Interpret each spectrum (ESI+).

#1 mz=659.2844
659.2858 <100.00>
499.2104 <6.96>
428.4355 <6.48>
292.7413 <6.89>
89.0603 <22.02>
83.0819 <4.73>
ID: C37H40N4NaO6+; most likely C37H40N4O6 as [M+Na]+. No structure assigned. Class: Tetrapyrroles and derivatives. This ion alone may not settle the call. Eluted at 6.6 min.

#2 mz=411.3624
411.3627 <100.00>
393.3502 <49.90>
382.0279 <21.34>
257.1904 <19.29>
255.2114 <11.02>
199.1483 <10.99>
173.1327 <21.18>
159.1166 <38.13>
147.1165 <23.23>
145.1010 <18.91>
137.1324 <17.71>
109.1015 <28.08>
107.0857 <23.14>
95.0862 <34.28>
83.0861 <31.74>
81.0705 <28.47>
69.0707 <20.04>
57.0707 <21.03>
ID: Composition C29H47O+; not identified further. Eluted at 6.7 min.
Peak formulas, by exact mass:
- 57.0707 C4H9+
- 69.0707 C5H9+
- 81.0705 C6H9+
- 83.0861 C6H11+
- 95.0862 C7H11+
- 107.0857 C8H11+
- 109.1015 C8H13+
- 137.1324 C10H17+
- 145.1010 C11H13+
- 147.1165 C11H15+
- 159.1166 C12H15+
- 173.1327 C13H17+
- 199.1483 C15H19+
- 255.2114 C19H27+
- 257.1904 C18H25O+
- 411.3627 C29H47O+ precursor

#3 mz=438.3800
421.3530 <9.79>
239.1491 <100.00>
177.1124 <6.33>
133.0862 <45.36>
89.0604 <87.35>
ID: C23H52NO6+; most likely C23H48O6 as [M+NH4]+. No structure assigned. Eluted at 6.7 min.
Ranked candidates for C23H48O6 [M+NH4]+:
- 2-[2-[2-[2-(2-tridecoxyethoxy)ethoxy]ethoxy]ethoxy]ethanol, CCCCCCCCCCCCCOCCOCCOCCOCCOCCO 0.20
- CCCCCCCCCCCC(C)OCCOCCOCCOCCOCCO (in silico) 0.11
- something else 0.69
Peak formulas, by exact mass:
- 239.1491 C10H23O6+
- 421.3530 C23H49O6+ loss of NH3

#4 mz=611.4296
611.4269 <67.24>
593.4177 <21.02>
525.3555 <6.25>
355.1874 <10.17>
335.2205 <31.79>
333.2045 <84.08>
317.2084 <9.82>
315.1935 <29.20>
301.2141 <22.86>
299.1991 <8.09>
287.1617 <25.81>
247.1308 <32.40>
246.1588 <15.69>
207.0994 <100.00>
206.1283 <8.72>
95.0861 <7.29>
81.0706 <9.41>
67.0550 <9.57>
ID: Tentative composition C36H60NaO6+. A better scan would help confirm this. Eluted at 6.8 min.
Peak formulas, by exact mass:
- 67.0550 C5H7+
- 81.0706 C6H9+
- 95.0861 C7H11+
- 207.0994 C10H16NaO3+
- 247.1308 C13H20NaO3+
- 287.1617 C16H24NaO3+
- 299.1991 C18H28NaO2+
- 301.2141 C18H30NaO2+
- 315.1935 C18H28NaO3+
- 317.2084 C18H30NaO3+
- 333.2045 C18H30NaO4+
- 335.2205 C18H32NaO4+
- 525.3555 C31H50NaO5+ loss of C5H10O
- 593.4177 C36H58NaO5+ loss of H2O
- 611.4269 C36H60NaO6+ precursor

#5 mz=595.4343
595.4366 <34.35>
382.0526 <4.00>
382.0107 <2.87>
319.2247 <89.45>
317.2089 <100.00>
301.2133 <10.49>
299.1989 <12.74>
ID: C36H60NaO5+; most likely C36H60O5 as [M+Na]+. No structure assigned. Eluted at 6.8 min.
Peak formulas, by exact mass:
- 299.1989 C18H28NaO2+
- 317.2089 C18H30NaO3+
- 319.2247 C18H32NaO3+
- 595.4366 C36H60NaO5+ precursor

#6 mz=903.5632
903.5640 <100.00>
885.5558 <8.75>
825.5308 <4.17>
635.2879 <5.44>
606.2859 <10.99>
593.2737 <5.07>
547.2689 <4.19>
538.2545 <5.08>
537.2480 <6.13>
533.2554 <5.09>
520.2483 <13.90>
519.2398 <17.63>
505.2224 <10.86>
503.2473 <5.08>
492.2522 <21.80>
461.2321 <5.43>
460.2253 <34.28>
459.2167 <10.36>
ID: C55H75N4O7+; most likely C55H74N4O7 as [M+H]+. No structure assigned. Eluted at 6.8 min.
Ranked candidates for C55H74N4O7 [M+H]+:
- C=Cc1c(C)c2cc3nc(c4c5nc(cc6[nH]c(cc1[nH]2)c(C)c6CC)C(C)=C5C(=O)OC4(O)C(=O)OC)C(CCC(=O)OCC=C(C)CCCC(C)CCCC(C)CCCC(C)C)C3C 0.18
- C=Cc1c(C)c2cc3nc(c4c5nc(cc6[nH]c(cc1[nH]2)c(C)c6CC)C(C)=C5C1(O)OOC41C(=O)OC)C(CCC(=O)OCC=C(C)CCCC(C)CCCC(C)CCCC(C)C)C3C 0.03
- something else 0.79
Peak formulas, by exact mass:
- 460.2253 C27H30N3O4+
- 492.2522 C28H34N3O5+
- 537.2480 C29H35N3O7+•
- 538.2545 C29H36N3O7+
- 547.2689 C33H39O7+
- 606.2859 C38H40NO6+
- 635.2879 C37H39N4O6+
- 885.5558 C55H73N4O6+ loss of H2O
- 903.5640 C55H75N4O7+ precursor

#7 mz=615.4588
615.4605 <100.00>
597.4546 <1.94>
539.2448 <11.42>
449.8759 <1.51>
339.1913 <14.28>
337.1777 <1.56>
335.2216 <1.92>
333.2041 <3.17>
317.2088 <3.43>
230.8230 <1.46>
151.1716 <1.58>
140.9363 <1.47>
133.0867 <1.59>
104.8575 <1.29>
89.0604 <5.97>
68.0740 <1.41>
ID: Tentative composition C36H64NaO6+. A better scan would help confirm this. Eluted at 6.8 min.

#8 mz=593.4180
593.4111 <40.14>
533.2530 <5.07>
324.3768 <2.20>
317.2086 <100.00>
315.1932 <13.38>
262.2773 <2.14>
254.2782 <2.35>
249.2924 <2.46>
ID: Tentative composition C36H58NaO5+. This ion alone may not settle the call. Eluted at 6.8 min.
Peak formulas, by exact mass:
- 315.1932 C18H28NaO3+
- 317.2086 C18H30NaO3+

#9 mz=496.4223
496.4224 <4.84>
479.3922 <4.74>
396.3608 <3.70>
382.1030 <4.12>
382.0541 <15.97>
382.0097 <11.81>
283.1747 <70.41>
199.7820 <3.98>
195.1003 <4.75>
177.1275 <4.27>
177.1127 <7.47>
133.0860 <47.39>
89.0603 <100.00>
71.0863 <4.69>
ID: C26H58NO7+; most likely C26H54O7 as [M+NH4]+. No structure assigned. Eluted at 6.9 min.
Ranked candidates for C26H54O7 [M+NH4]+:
- 3,6,9,12,15,18-Hexaoxadotriacontan-1-ol, CCCCCCCCCCCCCCOCCOCCOCCOCCOCCOCCO 0.30
- CCCCCCCCCCCCC(C)OCCOCCOCCOCCOCCOCCO (in silico) 0.07
- something else 0.63
Peak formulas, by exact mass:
- 71.0863 C5H11+
- 177.1275 C12H17O+
- 496.4224 C26H58NO7+ precursor

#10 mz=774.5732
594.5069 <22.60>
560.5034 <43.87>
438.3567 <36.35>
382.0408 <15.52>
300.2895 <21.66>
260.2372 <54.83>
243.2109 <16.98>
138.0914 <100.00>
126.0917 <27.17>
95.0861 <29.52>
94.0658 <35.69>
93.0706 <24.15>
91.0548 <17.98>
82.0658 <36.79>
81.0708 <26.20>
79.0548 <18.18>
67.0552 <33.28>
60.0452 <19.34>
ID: By mass alone: 95.0861 C7H11+, 94.0658 C6H8N+, 93.0706 C7H9+, 91.0548 C7H7+, 82.0658 C5H8N+, 81.0708 C6H9+, 79.0548 C6H7+, 67.0552 C5H7+, 60.0452 C2H6NO+. Possible markers: 91.0548 (benzyl or tropylium). Eluted at 6.9 min.

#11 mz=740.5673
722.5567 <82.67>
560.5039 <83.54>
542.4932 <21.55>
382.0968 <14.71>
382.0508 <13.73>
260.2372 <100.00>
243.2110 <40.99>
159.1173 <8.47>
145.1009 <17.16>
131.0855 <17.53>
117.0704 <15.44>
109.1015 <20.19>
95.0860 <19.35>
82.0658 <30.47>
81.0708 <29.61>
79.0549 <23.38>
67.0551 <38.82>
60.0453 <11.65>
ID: A weak lead: HexCer 36:3;O3, C42H77NO9, [M+H]+. Eluted at 7.0 min.
Peak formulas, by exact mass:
- 60.0453 C2H6NO+
- 67.0551 C5H7+
- 79.0549 C6H7+
- 81.0708 C6H9+
- 82.0658 C5H8N+
- 95.0860 C7H11+
- 109.1015 C8H13+
- 117.0704 C9H9+
- 131.0855 C10H11+
- 145.1009 C11H13+
- 159.1173 C12H15+
- 243.2110 C18H27+
- 260.2372 C18H30N+
- 722.5567 C42H76NO8+ loss of H2O

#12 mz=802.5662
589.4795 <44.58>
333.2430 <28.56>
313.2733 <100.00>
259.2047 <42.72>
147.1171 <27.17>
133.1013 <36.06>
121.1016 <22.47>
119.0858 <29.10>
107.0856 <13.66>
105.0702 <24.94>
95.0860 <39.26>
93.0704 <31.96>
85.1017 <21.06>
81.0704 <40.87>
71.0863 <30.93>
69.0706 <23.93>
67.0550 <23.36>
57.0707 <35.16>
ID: By mass alone: 147.1171 C11H15+, 133.1013 C10H13+, 121.1016 C9H13+, 119.0858 C9H11+, 107.0856 C8H11+, 105.0702 C8H9+, 95.0860 C7H11+, 93.0704 C7H9+, 85.1017 C6H13+, 81.0704 C6H9+, 71.0863 C5H11+, 69.0706 C5H9+, 67.0550 C5H7+, 57.0707 C4H9+. Eluted at 7.0 min.

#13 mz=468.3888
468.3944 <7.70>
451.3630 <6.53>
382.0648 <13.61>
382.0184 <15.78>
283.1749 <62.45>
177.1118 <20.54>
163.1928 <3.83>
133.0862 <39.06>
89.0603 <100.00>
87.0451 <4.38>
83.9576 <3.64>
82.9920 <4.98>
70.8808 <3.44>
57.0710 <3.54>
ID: C24H54NO7+; most likely C24H50O7 as [M+NH4]+. No structure assigned. Class: Organooxygen compounds. Eluted at 7.2 min.
Ranked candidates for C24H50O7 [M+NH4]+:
- Hexaethylene glycol monododecyl ether, CCCCCCCCCCCCOCCOCCOCCOCCOCCOCCO 0.15
- CCCCCCCCCCC(C)OCCOCCOCCOCCOCCOCCO (in silico) 0.05
- CCCCCCCC(CCCC)OCCOCCOCCOCCOCCOCCO 0.04
- something else 0.76
Peak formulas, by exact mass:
- 87.0451 C4H7O2+
- 283.1749 C12H27O7+
- 451.3630 C24H51O7+ loss of NH3
- 468.3944 C24H54NO7+ precursor

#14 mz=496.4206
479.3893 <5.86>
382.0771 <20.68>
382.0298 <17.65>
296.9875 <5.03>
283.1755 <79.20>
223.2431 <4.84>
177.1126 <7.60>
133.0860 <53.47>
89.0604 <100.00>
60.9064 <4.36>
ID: C26H58NO7+; most likely C26H54O7 as [M+NH4]+. No structure assigned. Eluted at 7.3 min.
Ranked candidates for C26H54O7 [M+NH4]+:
- 3,6,9,12,15,18-Hexaoxadotriacontan-1-ol, CCCCCCCCCCCCCCOCCOCCOCCOCCOCCOCCO 0.30
- CCCCCCCCCCCCC(C)OCCOCCOCCOCCOCCOCCO (in silico) 0.07
- something else 0.63
Peak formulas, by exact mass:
- 223.2431 C16H31+
- 283.1755 C12H27O7+

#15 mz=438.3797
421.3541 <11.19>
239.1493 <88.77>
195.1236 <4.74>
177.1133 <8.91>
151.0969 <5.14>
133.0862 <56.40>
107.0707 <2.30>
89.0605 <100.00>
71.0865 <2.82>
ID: C23H52NO6+; most likely C23H48O6 as [M+NH4]+. No structure assigned. Class: Organooxygen compounds. Eluted at 7.3 min.
Ranked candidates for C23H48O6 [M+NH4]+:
- 2-[2-[2-[2-(2-tridecoxyethoxy)ethoxy]ethoxy]ethoxy]ethanol, CCCCCCCCCCCCCOCCOCCOCCOCCOCCO 0.20
- CCCCCCCCCCCC(C)OCCOCCOCCOCCOCCO (in silico) 0.11
- something else 0.69
Peak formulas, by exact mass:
- 151.0969 C6H15O4+
- 195.1236 C8H19O5+
- 239.1493 C10H23O6+
- 421.3541 C23H49O6+ loss of NH3

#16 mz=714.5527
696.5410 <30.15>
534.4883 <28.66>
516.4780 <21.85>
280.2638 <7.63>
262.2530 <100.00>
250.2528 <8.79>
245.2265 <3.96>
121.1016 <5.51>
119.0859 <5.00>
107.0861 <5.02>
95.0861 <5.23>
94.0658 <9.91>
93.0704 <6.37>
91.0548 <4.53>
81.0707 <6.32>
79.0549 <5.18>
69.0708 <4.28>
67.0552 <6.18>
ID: A weak lead: HexCer 34:2;O3, C40H75NO9, [M+H]+. Eluted at 7.3 min.
Peak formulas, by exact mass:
- 67.0552 C5H7+
- 69.0708 C5H9+
- 79.0549 C6H7+
- 81.0707 C6H9+
- 91.0548 C7H7+
- 93.0704 C7H9+
- 94.0658 C6H8N+
- 95.0861 C7H11+
- 107.0861 C8H11+
- 119.0859 C9H11+
- 121.1016 C9H13+
- 250.2528 C17H32N+
- 262.2530 C18H32N+
- 280.2638 C18H34NO+
- 516.4780 C34H62NO2+
- 534.4883 C34H64NO3+
- 696.5410 C40H74NO8+ loss of H2O

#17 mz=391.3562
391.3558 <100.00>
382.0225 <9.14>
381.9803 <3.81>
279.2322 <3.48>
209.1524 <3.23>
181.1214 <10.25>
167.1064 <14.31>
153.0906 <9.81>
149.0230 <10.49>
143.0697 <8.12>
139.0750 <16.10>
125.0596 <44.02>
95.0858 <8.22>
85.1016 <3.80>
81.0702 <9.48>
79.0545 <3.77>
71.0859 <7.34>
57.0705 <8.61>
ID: By mass alone: 95.0858 C7H11+, 85.1016 C6H13+, 81.0702 C6H9+, 79.0545 C6H7+, 71.0859 C5H11+, 57.0705 C4H9+. Eluted at 7.4 min.

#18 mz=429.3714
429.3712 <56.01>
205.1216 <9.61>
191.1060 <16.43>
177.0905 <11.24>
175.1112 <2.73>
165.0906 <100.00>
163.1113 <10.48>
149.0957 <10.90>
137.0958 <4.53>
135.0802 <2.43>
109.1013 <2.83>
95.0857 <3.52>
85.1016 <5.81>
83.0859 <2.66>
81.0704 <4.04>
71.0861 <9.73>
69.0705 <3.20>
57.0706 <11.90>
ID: By mass alone: 85.1016 C6H13+, 71.0861 C5H11+, 57.0706 C4H9+. Eluted at 7.4 min.

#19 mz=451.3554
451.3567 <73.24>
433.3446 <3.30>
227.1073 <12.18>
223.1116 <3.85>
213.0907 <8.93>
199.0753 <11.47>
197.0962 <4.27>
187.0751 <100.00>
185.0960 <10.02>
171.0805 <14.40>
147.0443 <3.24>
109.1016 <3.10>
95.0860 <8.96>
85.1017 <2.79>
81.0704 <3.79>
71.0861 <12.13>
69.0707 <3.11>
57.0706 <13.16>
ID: Tentatively Phylloquinone, CC(=CCC1=C(C)C(=O)c2ccccc2C1=O)CCCC(C)CCCC(C)CCCC(C)C or a related isomer (C31H46O2, [M+H]+). Eluted at 7.4 min.
Ranked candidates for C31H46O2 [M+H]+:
- Phylloquinone, CC(=CCC1=C(C)C(=O)c2ccccc2C1=O)CCCC(C)CCCC(C)CCCC(C)C 0.56
- CC(=CCC1=C(C)C(=O)c2ccccc2C1=O)CCCC(C)CCC(C)CCCCC(C)C 0.13
- Cc1c2c(c3ccccc3c1O)OC(C)(CCCC(C)CCCC(C)CCCC(C)C)C=C2 0.06
- something else 0.25
Peak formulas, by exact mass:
- 57.0706 C4H9+
- 71.0861 C5H11+
- 95.0860 C7H11+
- 171.0805 C12H11O+
- 185.0960 C13H13O+
- 187.0751 C12H11O2+
- 197.0962 C14H13O+
- 199.0753 C13H11O2+
- 227.1073 C15H15O2+
- 451.3567 C31H47O2+ precursor

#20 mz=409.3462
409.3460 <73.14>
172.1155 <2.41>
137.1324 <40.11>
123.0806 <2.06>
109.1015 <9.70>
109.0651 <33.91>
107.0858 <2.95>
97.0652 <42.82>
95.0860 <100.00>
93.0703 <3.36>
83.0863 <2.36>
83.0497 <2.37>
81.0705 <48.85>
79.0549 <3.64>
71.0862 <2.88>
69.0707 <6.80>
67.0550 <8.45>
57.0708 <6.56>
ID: Tentative composition C29H45O+. This ion alone may not settle the call. Eluted at 7.4 min.
Peak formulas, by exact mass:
- 57.0708 C4H9+
- 67.0550 C5H7+
- 69.0707 C5H9+
- 81.0705 C6H9+
- 95.0860 C7H11+
- 97.0652 C6H9O+
- 109.0651 C7H9O+
- 109.1015 C8H13+
- 137.1324 C10H17+
- 409.3460 C29H45O+ precursor

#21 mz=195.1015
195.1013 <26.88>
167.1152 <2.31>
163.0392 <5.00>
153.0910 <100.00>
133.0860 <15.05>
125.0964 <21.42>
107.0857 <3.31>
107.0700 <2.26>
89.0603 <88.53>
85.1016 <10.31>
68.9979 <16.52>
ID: C11H15O3+; most likely C11H14O3 as [M+H]+. No structure assigned. Eluted at 7.4 min.
Peak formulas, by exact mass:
- 68.9979 C3HO2+
- 125.0964 C8H13O+ loss of C3H2O2
- 153.0910 C9H13O2+ loss of C2H2O
- 195.1013 C11H15O3+ precursor

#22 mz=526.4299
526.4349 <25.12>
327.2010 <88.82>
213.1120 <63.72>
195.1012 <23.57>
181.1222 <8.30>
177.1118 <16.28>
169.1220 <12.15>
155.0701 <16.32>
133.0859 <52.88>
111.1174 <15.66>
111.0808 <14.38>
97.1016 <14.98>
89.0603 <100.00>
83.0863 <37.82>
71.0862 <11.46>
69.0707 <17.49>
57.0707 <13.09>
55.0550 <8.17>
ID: C27H60NO8+; most likely C27H56O8 as [M+NH4]+. No structure assigned. A better scan would help confirm this. Eluted at 7.5 min.
Ranked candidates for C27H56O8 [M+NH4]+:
- CCCCCCCCCCCCCOCCOCCOCCOCCOCCOCCOCCO 0.21
- CCCCCCCCCCCC(C)OCCOCCOCCOCCOCCOCCOCCO (in silico) 0.05
- something else 0.74
Peak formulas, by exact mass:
- 55.0550 C4H7+
- 57.0707 C4H9+
- 69.0707 C5H9+
- 71.0862 C5H11+
- 83.0863 C6H11+
- 97.1016 C7H13+
- 111.0808 C7H11O+
- 111.1174 C8H15+
- 155.0701 C8H11O3+
- 181.1222 C11H17O2+
- 213.1120 C11H17O4+
- 327.2010 C14H31O8+
- 526.4349 C27H60NO8+ precursor

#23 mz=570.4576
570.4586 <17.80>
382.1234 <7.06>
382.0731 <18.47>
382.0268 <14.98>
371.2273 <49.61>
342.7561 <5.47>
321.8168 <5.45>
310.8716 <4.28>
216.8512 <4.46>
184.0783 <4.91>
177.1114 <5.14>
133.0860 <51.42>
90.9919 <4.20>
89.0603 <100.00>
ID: Tentative composition C29H64NO9+. The call may need more than this one scan. Eluted at 7.5 min.
Peak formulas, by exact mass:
- 89.0603 C4H9O2+
- 133.0860 C6H13O3+
- 371.2273 C16H35O9+
- 570.4586 C29H64NO9+ precursor

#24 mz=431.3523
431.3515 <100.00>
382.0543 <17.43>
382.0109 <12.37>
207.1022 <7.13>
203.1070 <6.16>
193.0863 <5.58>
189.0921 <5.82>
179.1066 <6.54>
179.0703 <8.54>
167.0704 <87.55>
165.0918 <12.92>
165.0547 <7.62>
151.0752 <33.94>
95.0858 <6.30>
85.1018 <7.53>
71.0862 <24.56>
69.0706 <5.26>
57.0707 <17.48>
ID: C28H47O3+; most likely C28H46O3 as [M+H]+. No structure assigned. Eluted at 7.5 min.
Ranked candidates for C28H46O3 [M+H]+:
- CC(=CCC1=C(O)C(C)=C(C)C(=O)C1=O)CCCC(C)CCCC(C)CCCC(C)C 0.25
- CC1=C(C)C2=C(CCC(C)(CCCC(C)CCCC(C)CCCC(C)C)O2)C(=O)C1=O 0.19
- 2-hexadecyl-2,7,8-trimethyl-3,4-dihydrochromene-5,6-dione, CCCCCCCCCCCCCCCCC1(C)CCC2=C(O1)C(C)=C(C)C(=O)C2=O 0.03
- something else 0.53
Peak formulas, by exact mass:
- 57.0707 C4H9+
- 69.0706 C5H9+
- 71.0862 C5H11+
- 85.1018 C6H13+
- 95.0858 C7H11+
- 151.0752 C9H11O2+
- 165.0547 C9H9O3+
- 165.0918 C10H13O2+
- 167.0704 C9H11O3+
- 179.0703 C10H11O3+
- 179.1066 C11H15O2+
- 189.0921 C12H13O2+
- 193.0863 C11H13O3+
- 203.1070 C13H15O2+
- 207.1022 C12H15O3+
- 431.3515 C28H47O3+ precursor

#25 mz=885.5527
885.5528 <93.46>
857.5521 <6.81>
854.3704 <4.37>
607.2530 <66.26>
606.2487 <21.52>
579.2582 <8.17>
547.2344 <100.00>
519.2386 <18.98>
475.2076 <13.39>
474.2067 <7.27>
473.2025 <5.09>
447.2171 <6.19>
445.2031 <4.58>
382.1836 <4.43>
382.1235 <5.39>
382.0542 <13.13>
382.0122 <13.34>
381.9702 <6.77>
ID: Tentatively Pheophytin-b, C=Cc1c(C)c2cc3nc(c4c5[nH]c(cc6nc(cc1[nH]2)C(C=O)=C6CC)c(C)c5C(=O)C4C(=O)OC)C(CCC(=O)OCC=C(C)CCCC(C)CCCC(C)CCCC(C)C)C3C or a related isomer (C55H72N4O6, [M+H]+). Class: Tetrapyrroles and derivatives. Eluted at 7.5 min.
Ranked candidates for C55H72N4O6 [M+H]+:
- Pheophytin-b, C=Cc1c(C)c2cc3nc(c4c5[nH]c(cc6nc(cc1[nH]2)C(C=O)=C6CC)c(C)c5C(=O)C4C(=O)OC)C(CCC(=O)OCC=C(C)CCCC(C)CCCC(C)CCCC(C)C)C3C 0.63
- something else 0.37
Peak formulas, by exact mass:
- 382.1235 C28H16NO+
- 382.1836 C26H24NO2+
- 473.2025 C35H25N2+
- 475.2076 C36H27O+
- 547.2344 C33H31N4O4+
- 606.2487 C35H34N4O6+•
- 885.5528 C55H73N4O6+ precursor

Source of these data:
Organism or sample type: Omphalea bracteata
Mass spectrometer: Q Exactive
Method: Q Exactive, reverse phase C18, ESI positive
Material: leaves
Extract: ethyl acetate (100%)
Title: sdiv ecometabolomics toydataset
